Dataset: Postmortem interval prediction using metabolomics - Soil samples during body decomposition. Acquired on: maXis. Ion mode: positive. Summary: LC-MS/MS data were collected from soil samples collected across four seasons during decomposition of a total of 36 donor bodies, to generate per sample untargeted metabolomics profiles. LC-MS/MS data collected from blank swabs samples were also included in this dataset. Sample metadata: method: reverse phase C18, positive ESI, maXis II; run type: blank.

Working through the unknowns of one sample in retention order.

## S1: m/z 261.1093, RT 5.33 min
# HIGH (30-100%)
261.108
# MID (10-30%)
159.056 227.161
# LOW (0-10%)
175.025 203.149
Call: Tentative composition C13H18NaO4+. Another ion of the same compound would help confirm this.

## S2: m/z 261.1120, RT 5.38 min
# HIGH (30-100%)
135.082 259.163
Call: The ion is C13H18NaO4+. Another ion of the same compound would help confirm this.

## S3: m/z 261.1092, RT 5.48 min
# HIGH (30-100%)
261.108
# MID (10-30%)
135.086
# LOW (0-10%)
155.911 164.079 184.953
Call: The ion is C13H18NaO4+. Another ion of the same compound would help confirm this.

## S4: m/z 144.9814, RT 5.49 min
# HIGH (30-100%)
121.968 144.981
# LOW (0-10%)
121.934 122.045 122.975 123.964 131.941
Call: Tentative composition C5H2N2NaS+. A better scan would help confirm this.

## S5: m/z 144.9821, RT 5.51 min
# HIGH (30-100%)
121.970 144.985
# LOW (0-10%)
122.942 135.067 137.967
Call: The ion is C5H2N2NaS+. A better scan would help confirm this.

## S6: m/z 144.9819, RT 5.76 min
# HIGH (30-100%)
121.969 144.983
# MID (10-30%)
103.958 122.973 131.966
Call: Likely inorganic or metal-containing ion. Estimated probability 0.80.

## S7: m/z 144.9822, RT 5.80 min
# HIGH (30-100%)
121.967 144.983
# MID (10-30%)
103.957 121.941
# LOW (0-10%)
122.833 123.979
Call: The ion is C5H2N2NaS+. A better scan would help confirm this.

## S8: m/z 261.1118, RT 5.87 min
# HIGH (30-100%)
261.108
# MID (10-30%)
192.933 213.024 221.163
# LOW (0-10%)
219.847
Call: The ion is C13H18NaO4+. Another ion of the same compound would help confirm this.
